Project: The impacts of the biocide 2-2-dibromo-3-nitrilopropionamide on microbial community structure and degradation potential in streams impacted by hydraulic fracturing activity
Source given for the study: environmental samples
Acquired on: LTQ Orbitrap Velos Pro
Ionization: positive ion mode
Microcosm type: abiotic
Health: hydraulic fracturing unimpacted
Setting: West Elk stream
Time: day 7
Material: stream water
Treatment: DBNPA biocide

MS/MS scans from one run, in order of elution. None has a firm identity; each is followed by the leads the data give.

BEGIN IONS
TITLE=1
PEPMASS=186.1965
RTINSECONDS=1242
169.1700 43 C10H21N2+ (loss of NH3)
169.1416 5
168.1384 6
143.1543 7 C8H19N2+ (loss of C2H5N)
143.1260 11
142.1420 100
141.1386 57 C8H17N2+ (loss of C2H7N)
115.1230 95 C6H15N2+ (loss of C4H9N)
100.1120 11 C6H14N+ (loss of C4H10N2)
98.0964 6 C6H12N+ (loss of C4H12N2)
END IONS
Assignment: C10H24N3+; most likely C10H23N3 as [M+H]+. No structure assigned. Estimated probability 0.91.

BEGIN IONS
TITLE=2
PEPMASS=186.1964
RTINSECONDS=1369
169.1700 42 C10H21N2+ (loss of NH3)
169.1418 6
168.1384 7
143.1544 7 C8H19N2+ (loss of C2H5N)
143.1260 10
142.1420 100
142.0152 6
141.1386 56 C8H17N2+ (loss of C2H7N)
115.1230 83 C6H15N2+ (loss of C4H9N)
100.1121 8 C6H14N+ (loss of C4H10N2)
END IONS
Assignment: C10H24N3+; most likely C10H23N3 as [M+H]+. No structure assigned. Estimated probability 0.91.

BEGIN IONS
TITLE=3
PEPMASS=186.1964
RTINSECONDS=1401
169.1700 49 C10H21N2+ (loss of NH3)
169.1416 10
168.1382 11
143.1545 6 C8H19N2+ (loss of C2H5N)
143.1261 21
142.1420 100
141.1387 61 C8H17N2+ (loss of C2H7N)
115.1230 98 C6H15N2+ (loss of C4H9N)
100.1120 11 C6H14N+ (loss of C4H10N2)
98.0965 7 C6H12N+ (loss of C4H12N2)
END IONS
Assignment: C10H24N3+; most likely C10H23N3 as [M+H]+. No structure assigned. Estimated probability 0.91.

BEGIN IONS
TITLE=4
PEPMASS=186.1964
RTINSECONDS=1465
169.1699 39 C10H21N2+ (loss of NH3)
169.1415 12
168.1385 11
143.1542 6 C8H19N2+ (loss of C2H5N)
143.1259 10
142.1420 100
142.0155 6
141.1386 56 C8H17N2+ (loss of C2H7N)
115.1230 78 C6H15N2+ (loss of C4H9N)
100.1120 8 C6H14N+ (loss of C4H10N2)
END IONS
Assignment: C10H24N3+; most likely C10H23N3 as [M+H]+. No structure assigned. Estimated probability 0.91.

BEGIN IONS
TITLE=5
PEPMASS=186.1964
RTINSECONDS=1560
169.1699 44 C10H21N2+ (loss of NH3)
169.1416 9
168.1383 14
143.1261 16
142.1420 100
142.0152 7
141.9949 6
141.1386 55 C8H17N2+ (loss of C2H7N)
115.1230 80 C6H15N2+ (loss of C4H9N)
100.1119 9 C6H14N+ (loss of C4H10N2)
END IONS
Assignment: C10H24N3+; most likely C10H23N3 as [M+H]+. No structure assigned. Estimated probability 0.91.

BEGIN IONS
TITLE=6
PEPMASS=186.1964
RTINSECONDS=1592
169.1700 44 C10H21N2+ (loss of NH3)
169.1415 9
168.1384 7
143.1544 6 C8H19N2+ (loss of C2H5N)
143.1259 16
142.1420 100
142.0153 5
141.1386 52 C8H17N2+ (loss of C2H7N)
115.1230 85 C6H15N2+ (loss of C4H9N)
100.1120 7 C6H14N+ (loss of C4H10N2)
END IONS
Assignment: C10H24N3+; most likely C10H23N3 as [M+H]+. No structure assigned. Estimated probability 0.91.

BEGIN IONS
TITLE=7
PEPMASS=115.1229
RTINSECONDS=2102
98.0964 100 C6H12N+ (loss of NH3)
97.0647 4
95.9906 4
87.0916 15 C4H11N2+ (loss of C2H4)
86.0838 37
82.1005 3
77.9559 4
75.9168 3
73.0841 22
72.0807 65 C4H10N+ (loss of C2H5N)
END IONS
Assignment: Best ion formula, uncertain: C6H15N2+. Possibly formed in the source. Estimated probability 0.88.

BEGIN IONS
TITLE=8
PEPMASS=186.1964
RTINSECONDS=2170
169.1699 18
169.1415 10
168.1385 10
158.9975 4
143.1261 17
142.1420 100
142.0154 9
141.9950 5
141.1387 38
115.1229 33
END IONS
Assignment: Composition C10H24N3+; not identified further. This ion alone may not settle the call. Much of the strong signal is not assigned to this ion.

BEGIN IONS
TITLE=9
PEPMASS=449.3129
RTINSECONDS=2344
449.3121 100 precursor
431.3018 29 C24H39N4O3+ (loss of H2O)
354.2389 2 C18H32N3O4+ (loss of C6H9N)
336.2282 13 C18H30N3O3+
321.2648 7 C18H33N4O+
307.2016 6 C17H27N2O3+
245.1860 2 C12H25N2O3+
210.1490 2 C12H20NO2+
209.1650 7 C12H21N2O+
205.1336 26 C12H17N2O+
END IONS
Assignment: Best ion formula, uncertain: C24H41N4O4+. Estimated probability 0.87.

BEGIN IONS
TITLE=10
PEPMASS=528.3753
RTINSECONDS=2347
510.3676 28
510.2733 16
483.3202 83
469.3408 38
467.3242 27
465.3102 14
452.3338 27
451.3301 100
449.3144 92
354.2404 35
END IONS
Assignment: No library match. No formula scored well. Mass differences fit H2O to 510.3676, C2H7N to 483.3202.

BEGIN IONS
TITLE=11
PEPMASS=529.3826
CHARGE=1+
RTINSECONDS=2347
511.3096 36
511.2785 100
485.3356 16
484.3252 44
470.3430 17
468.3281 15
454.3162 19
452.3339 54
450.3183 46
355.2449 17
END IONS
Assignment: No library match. No formula scored well. Mass differences fit C2H7N to 484.3252.

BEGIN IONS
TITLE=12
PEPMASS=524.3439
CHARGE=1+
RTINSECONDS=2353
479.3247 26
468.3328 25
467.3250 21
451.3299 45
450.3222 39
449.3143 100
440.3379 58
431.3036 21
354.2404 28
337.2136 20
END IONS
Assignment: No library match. No formula scored well. Mass differences fit CH3NO to 479.3247, C2H5NO2 to 449.3143.

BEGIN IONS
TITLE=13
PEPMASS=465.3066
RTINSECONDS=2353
465.3075 54 precursor
448.2807 14 C24H38N3O5+ (loss of NH3)
447.2967 100 C24H39N4O4+ (loss of H2O)
382.2339 62 C19H32N3O5+ (loss of C5H9N)
368.2179 8 C18H30N3O5+ (loss of C6H11N)
354.2388 17 C18H32N3O4+
337.2120 14 C18H29N2O4+
336.2282 9 C18H30N3O3+
221.1285 10 C12H17N2O2+
210.1491 9 C12H20NO2+
END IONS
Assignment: C24H41N4O5+; most likely C24H40N4O5 as [M+H]+. No structure assigned. Estimated probability 0.85.

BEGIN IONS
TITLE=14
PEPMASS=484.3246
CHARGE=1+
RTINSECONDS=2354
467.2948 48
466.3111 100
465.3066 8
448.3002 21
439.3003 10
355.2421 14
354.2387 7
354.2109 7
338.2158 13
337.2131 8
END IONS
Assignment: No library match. Candidate ion formulas, none certain: C21H46N3O9+ (97% of fragment height).

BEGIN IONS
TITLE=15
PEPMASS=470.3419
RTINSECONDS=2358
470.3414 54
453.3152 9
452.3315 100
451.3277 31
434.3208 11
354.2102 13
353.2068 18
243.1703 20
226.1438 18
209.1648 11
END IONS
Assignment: Composition C24H45N4O5+; not identified further. What was isolated is the M+1 isotope of that ion.

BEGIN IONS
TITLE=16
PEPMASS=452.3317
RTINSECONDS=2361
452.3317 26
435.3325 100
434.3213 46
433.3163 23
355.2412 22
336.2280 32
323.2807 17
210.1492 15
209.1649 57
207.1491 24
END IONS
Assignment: Best ion formula, uncertain: C24H43N4O4+. What was isolated is the M+1 isotope of that ion. Estimated probability 0.73.

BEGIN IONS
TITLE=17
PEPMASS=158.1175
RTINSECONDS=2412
141.0911 32 C8H13O2+ (loss of NH3)
140.1071 75 C8H14NO+ (loss of H2O)
114.1107 44
114.0914 100 C6H12NO+ (loss of C2H4O)
113.1073 27
113.0598 7 C6H9O2+ (loss of C2H7N)
100.0757 41 C5H10NO+ (loss of C3H6O)
98.0964 3
86.0602 3
72.0807 6 C4H10N+ (loss of C4H6O2)
END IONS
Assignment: C8H16NO2+; most likely C8H15NO2 as [M+H]+. No structure assigned. Estimated probability 0.88.

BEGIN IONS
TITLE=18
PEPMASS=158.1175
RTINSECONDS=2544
141.0911 39 C8H13O2+ (loss of NH3)
140.1070 100 C8H14NO+ (loss of H2O)
114.1107 27
114.0914 69 C6H12NO+ (loss of C2H4O)
113.1073 47
113.0598 9 C6H9O2+ (loss of C2H7N)
100.0757 46 C5H10NO+ (loss of C3H6O)
88.0756 4
86.0600 3
72.0807 7 C4H10N+ (loss of C4H6O2)
END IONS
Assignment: C8H16NO2+; most likely C8H15NO2 as [M+H]+. No structure assigned. Estimated probability 0.88.

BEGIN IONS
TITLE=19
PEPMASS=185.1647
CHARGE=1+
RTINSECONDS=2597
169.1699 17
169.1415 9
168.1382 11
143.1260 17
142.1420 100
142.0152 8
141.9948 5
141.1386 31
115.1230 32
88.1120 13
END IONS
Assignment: Composition C10H21N2O+; not identified further. Much of the strong signal is not assigned to this ion.

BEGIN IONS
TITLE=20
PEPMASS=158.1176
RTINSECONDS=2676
141.0911 48 C8H13O2+ (loss of NH3)
140.1070 83 C8H14NO+ (loss of H2O)
123.0805 4 C8H11O+ (loss of H2O + NH3)
114.1107 67
114.0914 100 C6H12NO+ (loss of C2H4O)
113.1074 36
113.0602 4
100.0757 58 C5H10NO+ (loss of C3H6O)
86.0601 5 C4H8NO+ (loss of C4H8O)
72.0807 10 C4H10N+ (loss of C4H6O2)
END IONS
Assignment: C8H16NO2+; most likely C8H15NO2 as [M+H]+. No structure assigned. Estimated probability 0.88.

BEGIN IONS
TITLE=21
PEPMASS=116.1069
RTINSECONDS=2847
99.0997 14
99.0549 4
98.0964 100 C6H12N+ (loss of H2O)
87.0873 2
84.9313 3
77.9912 3
72.0807 73 C4H10N+ (loss of C2H4O)
72.0164 2
70.0651 4 C4H8N+ (loss of C2H6O)
52.0254 2
END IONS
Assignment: Best ion formula, uncertain: C6H14NO+. Possibly formed in the source. Estimated probability 0.85.

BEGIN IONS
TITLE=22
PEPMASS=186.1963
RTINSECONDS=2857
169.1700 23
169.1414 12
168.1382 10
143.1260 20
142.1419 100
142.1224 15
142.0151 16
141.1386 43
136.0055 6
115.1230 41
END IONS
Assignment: C10H24N3+; most likely C10H23N3 as [M+H]+. No structure assigned. Much of the strong signal is not assigned to this ion.

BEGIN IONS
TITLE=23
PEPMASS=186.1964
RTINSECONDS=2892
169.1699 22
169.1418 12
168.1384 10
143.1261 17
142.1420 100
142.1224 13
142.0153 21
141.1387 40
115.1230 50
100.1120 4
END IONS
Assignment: Composition C10H24N3+; not identified further. This ion alone may not settle the call. Much of the strong signal is not assigned to this ion.

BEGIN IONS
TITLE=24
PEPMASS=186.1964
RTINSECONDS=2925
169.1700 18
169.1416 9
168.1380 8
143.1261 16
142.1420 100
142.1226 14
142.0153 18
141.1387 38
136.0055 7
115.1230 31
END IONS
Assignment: Best ion formula, uncertain: C10H24N3+. This ion alone may not settle the call. Much of the strong signal is not assigned to this ion.

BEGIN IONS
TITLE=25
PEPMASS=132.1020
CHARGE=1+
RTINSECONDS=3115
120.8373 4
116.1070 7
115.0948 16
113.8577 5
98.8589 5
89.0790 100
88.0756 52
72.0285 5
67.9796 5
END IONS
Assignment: C6H14NO2+; most likely C6H13NO2 as [M+H]+. No structure assigned. Much of the strong signal is not assigned to this ion.

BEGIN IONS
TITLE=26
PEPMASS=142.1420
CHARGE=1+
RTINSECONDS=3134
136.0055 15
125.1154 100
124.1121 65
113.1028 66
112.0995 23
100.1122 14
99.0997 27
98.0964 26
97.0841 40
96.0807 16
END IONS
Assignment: Composition C8H17N2+; not identified further. What was isolated is the M+1 isotope of that ion.

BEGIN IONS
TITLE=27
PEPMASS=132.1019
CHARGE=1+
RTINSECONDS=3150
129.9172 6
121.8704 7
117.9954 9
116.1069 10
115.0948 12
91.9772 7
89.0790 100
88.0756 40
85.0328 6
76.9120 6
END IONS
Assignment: C6H14NO2+; most likely C6H13NO2 as [M+H]+. No structure assigned. Much of the strong signal is not assigned to this ion.

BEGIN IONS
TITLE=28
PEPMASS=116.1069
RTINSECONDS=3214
108.8974 3
99.0998 10
98.0964 100 C6H12N+ (loss of H2O)
97.1238 3
87.0872 6
76.0914 2
76.0104 3
72.0807 57 C4H10N+ (loss of C2H4O)
64.9443 3
55.0523 3
END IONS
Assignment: Best ion formula, uncertain: C6H14NO+. This spectrum alone may not be enough to confirm it. Estimated probability 0.63.

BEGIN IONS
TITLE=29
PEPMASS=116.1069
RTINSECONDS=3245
113.1060 5
113.0294 4
99.0998 16
98.0964 100 C6H12N+ (loss of H2O)
96.0785 5
87.0870 10
84.1190 4
80.0759 5
72.0807 84 C4H10N+ (loss of C2H4O)
63.0705 4
END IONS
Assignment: Best ion formula, uncertain: C6H14NO+. Possibly formed in the source. Estimated probability 0.87.

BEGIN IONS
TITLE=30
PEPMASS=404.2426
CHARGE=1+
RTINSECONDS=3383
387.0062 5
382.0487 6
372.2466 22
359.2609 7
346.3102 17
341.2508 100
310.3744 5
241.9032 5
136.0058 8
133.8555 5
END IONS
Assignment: Best ion formula, uncertain: C23H34NO5+.

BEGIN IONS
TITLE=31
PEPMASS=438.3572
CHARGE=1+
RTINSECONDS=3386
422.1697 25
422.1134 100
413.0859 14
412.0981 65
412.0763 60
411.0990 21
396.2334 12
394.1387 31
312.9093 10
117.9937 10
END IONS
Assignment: Best ion formula, uncertain: C26H48NO4+. Much of the strong signal is not assigned to this ion.

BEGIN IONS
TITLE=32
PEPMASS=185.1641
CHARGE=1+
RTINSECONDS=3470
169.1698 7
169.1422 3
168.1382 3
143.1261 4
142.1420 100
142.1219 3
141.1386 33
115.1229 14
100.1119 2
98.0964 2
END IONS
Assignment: Composition C10H21N2O+; not identified further. Much of the strong signal is not assigned to this ion.

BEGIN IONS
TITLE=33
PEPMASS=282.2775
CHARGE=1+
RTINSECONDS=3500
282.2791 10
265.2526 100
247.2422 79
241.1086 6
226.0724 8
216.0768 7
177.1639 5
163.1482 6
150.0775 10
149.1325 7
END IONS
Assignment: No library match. Candidate ion formulas, none certain: C18H36NO+ (60% of fragment height). If right, neutral C18H35NO, [M+H]+. Under C18H36NO+: main product ions: 265.2526 C18H33O+, 247.2422 C18H31+, 149.1325 C11H17+. Mass differences fit NH3 to 265.2526.

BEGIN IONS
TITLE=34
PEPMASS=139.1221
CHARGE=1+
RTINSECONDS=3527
139.1230 56 precursor
116.9108 6
116.1213 6
111.0917 89 C6H11N2+ (loss of C2H4)
109.0366 6
98.0964 100 C6H12N+ (loss of C2H3N)
93.1165 6
84.0807 9 C5H10N+ (loss of C3H5N)
66.0040 6
63.0752 6
END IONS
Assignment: Best ion formula, uncertain: C8H15N2+. A better scan would help confirm this. Estimated probability 0.64.
